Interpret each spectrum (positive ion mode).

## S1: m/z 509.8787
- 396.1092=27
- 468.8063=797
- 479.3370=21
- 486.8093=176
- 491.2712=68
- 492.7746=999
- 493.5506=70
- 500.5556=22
Likely inorganic or metal-containing ion. RT = 5.6 min

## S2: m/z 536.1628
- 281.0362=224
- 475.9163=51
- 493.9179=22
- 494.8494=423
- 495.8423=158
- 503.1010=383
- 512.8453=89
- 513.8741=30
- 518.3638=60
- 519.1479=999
Likely siloxane background ion. A better scan would help confirm this. RT = 5.7 min

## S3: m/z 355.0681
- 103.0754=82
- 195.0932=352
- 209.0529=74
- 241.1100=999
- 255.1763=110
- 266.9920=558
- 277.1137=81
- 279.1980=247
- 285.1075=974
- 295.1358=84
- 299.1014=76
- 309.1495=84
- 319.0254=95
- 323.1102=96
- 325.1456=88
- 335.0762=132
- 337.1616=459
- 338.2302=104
Likely siloxane background ion. A better scan would help confirm this. RT = 5.7 min

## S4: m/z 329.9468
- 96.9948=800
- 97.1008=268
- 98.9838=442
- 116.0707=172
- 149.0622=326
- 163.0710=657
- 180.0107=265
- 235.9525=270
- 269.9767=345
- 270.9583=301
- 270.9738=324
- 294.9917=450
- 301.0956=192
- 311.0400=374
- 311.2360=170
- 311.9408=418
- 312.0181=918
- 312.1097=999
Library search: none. No formula scored well. Fragments with one fitting formula: 116.0707 C5H10NO2+, 97.1008 C7H13+. RT = 5.7 min

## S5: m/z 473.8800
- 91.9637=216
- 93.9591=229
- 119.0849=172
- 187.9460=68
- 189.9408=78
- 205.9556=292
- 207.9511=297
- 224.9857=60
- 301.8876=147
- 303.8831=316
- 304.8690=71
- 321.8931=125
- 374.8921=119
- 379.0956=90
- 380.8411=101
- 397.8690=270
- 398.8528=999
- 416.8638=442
Likely inorganic or metal-containing ion. RT = 5.8 min

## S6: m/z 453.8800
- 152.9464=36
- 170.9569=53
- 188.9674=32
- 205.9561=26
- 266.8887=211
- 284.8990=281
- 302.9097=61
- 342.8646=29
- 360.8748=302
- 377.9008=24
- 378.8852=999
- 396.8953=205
Likely inorganic or metal-containing ion. RT = 5.8 min

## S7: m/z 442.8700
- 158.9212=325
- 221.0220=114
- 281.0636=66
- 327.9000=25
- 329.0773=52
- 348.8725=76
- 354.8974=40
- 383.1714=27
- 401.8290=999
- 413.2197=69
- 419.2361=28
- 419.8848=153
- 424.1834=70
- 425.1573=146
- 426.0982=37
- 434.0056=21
Likely inorganic or metal-containing ion. A better scan would help confirm this. RT = 5.9 min

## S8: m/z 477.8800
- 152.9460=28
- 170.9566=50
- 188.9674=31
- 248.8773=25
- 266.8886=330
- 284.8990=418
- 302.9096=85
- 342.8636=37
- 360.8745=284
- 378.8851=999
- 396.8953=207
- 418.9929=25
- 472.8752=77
Likely inorganic or metal-containing ion. RT = 6.0 min

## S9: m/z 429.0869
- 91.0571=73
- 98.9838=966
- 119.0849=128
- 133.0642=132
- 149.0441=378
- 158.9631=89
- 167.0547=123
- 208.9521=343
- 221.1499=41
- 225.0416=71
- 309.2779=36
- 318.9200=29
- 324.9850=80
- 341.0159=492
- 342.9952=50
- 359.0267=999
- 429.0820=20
Likely siloxane background ion. RT = 6.3 min

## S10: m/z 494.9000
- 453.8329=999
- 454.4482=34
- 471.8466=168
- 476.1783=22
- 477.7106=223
Likely inorganic or metal-containing ion. RT = 6.3 min

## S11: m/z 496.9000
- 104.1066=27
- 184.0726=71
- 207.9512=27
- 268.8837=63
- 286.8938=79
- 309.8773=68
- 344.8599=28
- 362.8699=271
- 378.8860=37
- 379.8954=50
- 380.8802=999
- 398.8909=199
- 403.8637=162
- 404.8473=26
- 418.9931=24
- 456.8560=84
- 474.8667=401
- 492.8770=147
Likely inorganic or metal-containing ion. RT = 6.4 min

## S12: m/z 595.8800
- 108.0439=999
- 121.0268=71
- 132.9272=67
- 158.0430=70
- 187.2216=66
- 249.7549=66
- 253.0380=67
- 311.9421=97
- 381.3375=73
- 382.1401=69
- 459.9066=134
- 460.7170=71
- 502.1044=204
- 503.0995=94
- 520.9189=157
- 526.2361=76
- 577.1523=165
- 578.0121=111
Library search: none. No formula scored well. Fragments with one fitting formula: 108.0439 C6H6NO+. RT = 6.4 min

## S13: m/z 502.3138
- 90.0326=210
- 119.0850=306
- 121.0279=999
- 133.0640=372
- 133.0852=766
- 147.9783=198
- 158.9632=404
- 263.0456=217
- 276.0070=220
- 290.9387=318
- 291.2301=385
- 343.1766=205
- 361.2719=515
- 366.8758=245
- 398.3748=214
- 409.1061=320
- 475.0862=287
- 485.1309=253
Ion formula probably C29H44NO6+. RT = 6.5 min.
Annotated peaks: 90.0326 C6H4N+ | 119.0850 C9H11+ | 121.0279 C7H5O2+ | 133.0640 C9H9O+ | 291.2301 C19H31O2+ | 343.1766 C20H25NO4+• | 361.2719 C23H37O3+ (C6H7NO3 lost)

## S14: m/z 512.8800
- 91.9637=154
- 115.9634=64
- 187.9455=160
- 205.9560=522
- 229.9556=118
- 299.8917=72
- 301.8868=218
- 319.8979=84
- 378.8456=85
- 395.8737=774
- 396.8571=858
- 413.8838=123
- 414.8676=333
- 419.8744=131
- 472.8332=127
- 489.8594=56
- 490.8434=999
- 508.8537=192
Likely inorganic or metal-containing ion. RT = 6.6 min

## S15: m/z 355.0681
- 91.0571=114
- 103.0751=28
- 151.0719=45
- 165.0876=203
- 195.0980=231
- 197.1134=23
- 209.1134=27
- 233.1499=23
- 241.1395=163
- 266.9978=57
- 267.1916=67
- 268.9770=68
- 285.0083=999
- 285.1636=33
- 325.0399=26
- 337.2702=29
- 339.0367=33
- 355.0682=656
Likely siloxane background ion. RT = 6.8 min

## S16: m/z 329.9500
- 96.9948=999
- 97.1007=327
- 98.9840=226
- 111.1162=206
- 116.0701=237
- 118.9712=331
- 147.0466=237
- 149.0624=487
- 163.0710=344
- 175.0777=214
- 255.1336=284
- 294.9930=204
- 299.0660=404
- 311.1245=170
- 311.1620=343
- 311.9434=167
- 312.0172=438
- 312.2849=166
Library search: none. No formula scored well. Fragments with one fitting formula: 116.0701 C5H10NO2+, 111.1162 C8H15+, 97.1007 C7H13+. RT = 6.9 min

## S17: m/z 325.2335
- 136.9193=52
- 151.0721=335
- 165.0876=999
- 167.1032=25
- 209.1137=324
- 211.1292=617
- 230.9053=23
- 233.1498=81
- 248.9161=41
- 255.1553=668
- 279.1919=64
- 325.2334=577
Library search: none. Formula candidates: C17H34NaO4+ (79% of fragment height). RT = 7.0 min

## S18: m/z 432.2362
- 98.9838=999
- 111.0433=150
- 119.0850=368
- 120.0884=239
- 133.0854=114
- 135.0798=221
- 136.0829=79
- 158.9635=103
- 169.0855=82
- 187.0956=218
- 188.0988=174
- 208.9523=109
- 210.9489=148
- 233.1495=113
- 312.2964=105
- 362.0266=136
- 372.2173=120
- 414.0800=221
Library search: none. No formula scored well. Fragments with one fitting formula: 135.0798 C9H11O+, 133.0854 C6H13O3+, 119.0850 C9H11+. RT = 7.2 min

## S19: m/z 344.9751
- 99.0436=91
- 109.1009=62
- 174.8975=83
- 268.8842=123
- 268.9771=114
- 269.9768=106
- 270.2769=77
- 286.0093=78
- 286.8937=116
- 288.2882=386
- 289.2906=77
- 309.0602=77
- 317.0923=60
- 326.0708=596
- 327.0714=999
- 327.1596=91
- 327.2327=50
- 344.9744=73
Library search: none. No formula scored well. Fragments with one fitting formula: 109.1009 C8H13+, 99.0436 C5H7O2+. RT = 7.2 min

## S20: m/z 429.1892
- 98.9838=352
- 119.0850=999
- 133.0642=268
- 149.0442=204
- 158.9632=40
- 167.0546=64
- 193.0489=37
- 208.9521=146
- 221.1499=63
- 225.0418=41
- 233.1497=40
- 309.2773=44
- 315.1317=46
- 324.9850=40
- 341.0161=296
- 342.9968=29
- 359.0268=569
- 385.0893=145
Likely metal adduct ion. RT = 7.3 min

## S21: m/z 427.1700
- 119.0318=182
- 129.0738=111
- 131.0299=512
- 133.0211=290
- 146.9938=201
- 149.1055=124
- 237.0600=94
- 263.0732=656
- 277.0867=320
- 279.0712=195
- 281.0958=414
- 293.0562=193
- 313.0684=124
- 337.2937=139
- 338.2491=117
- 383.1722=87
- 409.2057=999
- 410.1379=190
Ion formula probably C22H28NaO7+. A better scan would help confirm this. Much of the strong signal is not assigned to this ion. RT = 7.3 min

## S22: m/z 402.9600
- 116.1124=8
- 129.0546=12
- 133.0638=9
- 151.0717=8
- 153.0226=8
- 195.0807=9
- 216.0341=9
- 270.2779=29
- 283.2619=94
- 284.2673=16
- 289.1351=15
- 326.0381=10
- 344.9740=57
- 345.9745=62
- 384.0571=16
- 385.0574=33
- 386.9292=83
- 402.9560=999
Likely inorganic or metal-containing ion. A better scan would help confirm this. RT = 7.4 min

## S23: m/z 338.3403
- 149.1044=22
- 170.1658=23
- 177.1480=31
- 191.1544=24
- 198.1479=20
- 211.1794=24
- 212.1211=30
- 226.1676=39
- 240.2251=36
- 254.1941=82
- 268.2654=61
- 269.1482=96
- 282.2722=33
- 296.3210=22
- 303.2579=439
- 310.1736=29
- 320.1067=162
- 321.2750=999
Ion formula C22H44NO+; adduct and structure open. A better scan would help confirm this. Much of the strong signal is not assigned to this ion. RT = 7.5 min

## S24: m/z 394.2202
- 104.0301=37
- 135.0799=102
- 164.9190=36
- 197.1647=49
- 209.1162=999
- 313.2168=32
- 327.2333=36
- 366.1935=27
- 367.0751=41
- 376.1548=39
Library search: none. Formula candidates: C21H32NO6+ (46% of fragment height). Fragments with one fitting formula: 135.0799 C9H11O+. RT = 7.5 min

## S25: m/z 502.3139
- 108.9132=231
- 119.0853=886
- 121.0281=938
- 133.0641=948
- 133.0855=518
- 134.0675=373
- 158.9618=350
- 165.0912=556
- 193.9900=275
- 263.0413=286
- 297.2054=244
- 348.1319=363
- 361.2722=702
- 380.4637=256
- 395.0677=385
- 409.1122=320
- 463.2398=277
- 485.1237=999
Ion formula probably C29H44NO6+. A better scan would help confirm this. RT = 7.6 min.
Annotated peaks: 119.0853 C9H11+ | 121.0281 C7H5O2+ | 133.0641 C9H9O+ | 165.0912 C10H13O2+ | 263.0413 C12H9NO6+• | 297.2054 C17H29O4+ | 361.2722 C23H37O3+ (C6H7NO3 lost)

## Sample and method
Sample origin: Homo sapiens
Mass spectrometer: LTQ Orbitrap Velos
Preparation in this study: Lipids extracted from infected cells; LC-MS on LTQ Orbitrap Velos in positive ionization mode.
Time: 24 h post-infection
Strain: 2B4
Dose: MOI 5
Method: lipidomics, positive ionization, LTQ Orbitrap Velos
Material: cells
Treatment: mock infection
Project: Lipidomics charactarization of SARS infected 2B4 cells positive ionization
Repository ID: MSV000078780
